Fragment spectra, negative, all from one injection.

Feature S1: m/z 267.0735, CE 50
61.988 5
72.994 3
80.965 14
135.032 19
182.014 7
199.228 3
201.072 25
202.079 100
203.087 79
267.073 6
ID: By mass alone: 135.032 C5H3N4O-. The spectrum may be mixed. Elutes at 126 s.

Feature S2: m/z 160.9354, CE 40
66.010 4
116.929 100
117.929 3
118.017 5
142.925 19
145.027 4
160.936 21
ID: Likely inorganic or metal-containing ion. Elutes at 126 s.

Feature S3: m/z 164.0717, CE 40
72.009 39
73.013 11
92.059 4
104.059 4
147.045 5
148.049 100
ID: The ion is C9H10NO2-. Some main peaks are unassigned, so the spectrum may be mixed. Elutes at 130 s.

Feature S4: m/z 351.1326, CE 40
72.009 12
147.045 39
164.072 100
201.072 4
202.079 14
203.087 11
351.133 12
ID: Tentative formulas, best first: C18H18F3N2O2-, score 0.59. If right, neutral C18H19F3N2O2, [M-H]-. If C18H18F3N2O2-: main product ions: 164.072 C9H10NO2-, 147.045 C9H7O2-, 72.009 C2H2NO2-. Elutes at 130 s.

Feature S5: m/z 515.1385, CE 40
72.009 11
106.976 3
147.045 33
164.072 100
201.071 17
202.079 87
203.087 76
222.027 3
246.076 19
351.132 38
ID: Probably not a sample metabolite as such: copper adduct ion, CuC15H33N4O10Na-. Elutes at 131 s.

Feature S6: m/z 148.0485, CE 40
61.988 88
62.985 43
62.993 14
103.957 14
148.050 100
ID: Ion formula probably C9H7O2-. The selected precursor is its M+1 isotope peak. Elutes at 131 s.

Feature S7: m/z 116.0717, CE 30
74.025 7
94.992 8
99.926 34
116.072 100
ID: Ion formula probably C5H10NO2-. The spectrum may be mixed. Elutes at 131 s.

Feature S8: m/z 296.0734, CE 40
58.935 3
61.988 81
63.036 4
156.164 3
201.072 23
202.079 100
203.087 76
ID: Tentative formulas, best first: C17H11FNO3-, score 0.30. Elutes at 132 s.

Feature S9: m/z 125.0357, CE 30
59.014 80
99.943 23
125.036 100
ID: Ion C5H5N2O2-, likely [M-H]- of C5H6N2O2; structure open. A better scan would help confirm this. Elutes at 132 s.
Fragment ions: 59.014 = C2H3O2-; 125.036 = C5H5N2O2- precursor

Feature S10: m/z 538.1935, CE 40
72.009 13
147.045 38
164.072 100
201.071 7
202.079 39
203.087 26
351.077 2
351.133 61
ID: Tentative formulas, best first: C25H32NO12-, score 0.86. If right, neutral C25H33NO12, [M-H]-. If C25H32NO12-: peaks explained: 164.072 C9H10NO2-, 147.045 C9H7O2-, 72.009 C2H2NO2-. Elutes at 133 s.

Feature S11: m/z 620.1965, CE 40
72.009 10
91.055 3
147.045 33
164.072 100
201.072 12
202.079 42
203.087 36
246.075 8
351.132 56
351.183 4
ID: By mass alone: 72.009 C2H2NO2-. Tentative formulas, best first: C29H34NO14-, score 0.27. Elutes at 133 s.

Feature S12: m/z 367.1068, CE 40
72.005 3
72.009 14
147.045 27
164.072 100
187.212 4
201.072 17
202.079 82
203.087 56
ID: By mass alone: 72.009 C2H2NO2-. Tentative formulas, best first: C16H20N2O6P-, score 0.29; C17H20ClN2O5-, score 0.26. Elutes at 134 s.

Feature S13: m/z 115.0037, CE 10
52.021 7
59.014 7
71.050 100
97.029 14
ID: The ion is C4H3O4-. The spectrum may be mixed. Elutes at 136 s.

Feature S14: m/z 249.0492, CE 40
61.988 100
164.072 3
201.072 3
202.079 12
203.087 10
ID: Tentative formulas, best first: C4H14N2O8P-, score 0.10. Elutes at 136 s.

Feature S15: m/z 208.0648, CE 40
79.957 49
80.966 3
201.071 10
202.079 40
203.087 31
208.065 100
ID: 3[N-Morpholino]propane sulfonic acid, O=S(=O)(O)CCCN1CCOCC1; C7H15NO4S, [M-H]-. No standard was run. Elutes at 136 s.

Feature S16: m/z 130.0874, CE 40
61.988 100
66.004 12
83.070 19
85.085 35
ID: The ion is C6H12NO2-. Some main peaks are unassigned, so the spectrum may be mixed. Elutes at 138 s.

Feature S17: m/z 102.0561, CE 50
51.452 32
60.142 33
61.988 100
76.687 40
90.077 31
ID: Ion formula probably C4H8NO2-. A better scan would help confirm this. Some main peaks are unassigned, so the spectrum may be mixed. Elutes at 139 s.

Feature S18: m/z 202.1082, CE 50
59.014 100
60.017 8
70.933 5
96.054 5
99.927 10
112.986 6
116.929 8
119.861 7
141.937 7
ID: By mass alone: 59.014 C2H3O2-. Tentative formulas, best first: C9H16NO4-, score 0.27. Elutes at 139 s.

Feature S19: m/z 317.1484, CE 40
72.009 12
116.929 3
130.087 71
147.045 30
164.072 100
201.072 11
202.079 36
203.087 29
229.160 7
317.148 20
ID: By mass alone: 130.087 C6H12NO2-, 72.009 C2H2NO2-. Elutes at 139 s.

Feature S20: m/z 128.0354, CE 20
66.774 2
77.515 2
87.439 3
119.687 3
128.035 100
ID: Ion formula probably C5H6NO3-. A better scan would help confirm this. Elutes at 140 s.

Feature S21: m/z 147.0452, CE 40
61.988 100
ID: Ion formula probably C9H7O2-. A better scan would help confirm this. Some main peaks are unassigned, so the spectrum may be mixed. The spectrum may be mixed. Elutes at 140 s.

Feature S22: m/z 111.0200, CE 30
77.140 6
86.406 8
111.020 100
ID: The ion is C4H3N2O2-. A better scan would help confirm this. Elutes at 141 s.

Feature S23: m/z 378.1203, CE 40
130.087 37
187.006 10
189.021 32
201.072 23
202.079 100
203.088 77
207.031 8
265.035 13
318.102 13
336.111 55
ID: Precursor loses C2H2O to 336.111. By mass alone: 130.087 C6H12NO2-. Elutes at 141 s.

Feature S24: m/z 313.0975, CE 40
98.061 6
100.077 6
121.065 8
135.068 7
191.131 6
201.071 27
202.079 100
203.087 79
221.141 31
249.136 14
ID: By mass alone: 100.077 C5H10NO-, 98.061 C5H8NO-. Elutes at 141 s.

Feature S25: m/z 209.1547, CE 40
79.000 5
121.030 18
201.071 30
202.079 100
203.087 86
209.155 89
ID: The ion is C13H21O2-. May be an in-source fragment. Some main peaks are unassigned, so the spectrum may be mixed. Elutes at 142 s.

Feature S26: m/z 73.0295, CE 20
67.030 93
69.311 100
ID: Ion formula probably C3H5O2-. May be an in-source fragment. Some main peaks are unassigned, so the spectrum may be mixed. Elutes at 142 s.

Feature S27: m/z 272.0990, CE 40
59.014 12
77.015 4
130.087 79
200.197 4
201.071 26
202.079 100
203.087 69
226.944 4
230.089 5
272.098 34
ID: By mass alone: 59.014 C2H3O2-. Elutes at 142 s.

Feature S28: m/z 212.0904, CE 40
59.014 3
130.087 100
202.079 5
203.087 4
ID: Ion formula probably C10H14NO4-. Elutes at 143 s.
Fragment ions: 130.087 = C6H12NO2-

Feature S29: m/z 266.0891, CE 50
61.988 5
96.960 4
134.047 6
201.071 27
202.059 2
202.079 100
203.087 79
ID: Ion formula probably C10H12N5O4-. Some main peaks are unassigned, so the spectrum may be mixed. The spectrum may be mixed. Elutes at 143 s.

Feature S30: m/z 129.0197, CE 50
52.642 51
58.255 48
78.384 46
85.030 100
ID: The ion is C5H5O4-. A better scan would help confirm this. The spectrum may be mixed. Elutes at 144 s.

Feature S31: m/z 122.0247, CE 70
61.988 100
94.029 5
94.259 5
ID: Ion formula probably C6H4NO2-. A better scan would help confirm this. Some main peaks are unassigned, so the spectrum may be mixed. The spectrum may be mixed. Elutes at 144 s.

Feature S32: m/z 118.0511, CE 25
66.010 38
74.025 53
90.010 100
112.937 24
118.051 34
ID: The ion is C4H8NO3-. The spectrum may be mixed. Elutes at 144 s.

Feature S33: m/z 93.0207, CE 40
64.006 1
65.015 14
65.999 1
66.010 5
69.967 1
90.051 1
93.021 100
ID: Ion C3HN4-, likely [M-H]- of C3H2N4; structure open. Elutes at 144 s.

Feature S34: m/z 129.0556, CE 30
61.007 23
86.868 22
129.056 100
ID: The ion is C6H9O3-. A better scan would help confirm this. Elutes at 144 s.

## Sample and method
Instrument: Thermo Orbitrap Exploris 120
Preparation in this study: Cells extracted with cold 80% methanol, sonicated, dried and reconstituted. HILIC (Z-HILIC) LC with Orbitrap Exploris 120, negative ESI, full scan m/z 70-1050 at 120000 resolution, data-dependent MS2.
Run type: pooled QC
Run details: material: Tumor cells; chromatography: HILIC; Atlantis Premier BEH Z-HILIC Column (2.1 × 100 mm, 1.7 μm)
Title: Metabolic Flux Analysis of Glycolysis and the Pentose Phosphate Pathway Using U-¹³C-Glucose Stable Isotope Tracing in Wild-type and sgTIGAR HT-29 Cl.16E Cells
Accession: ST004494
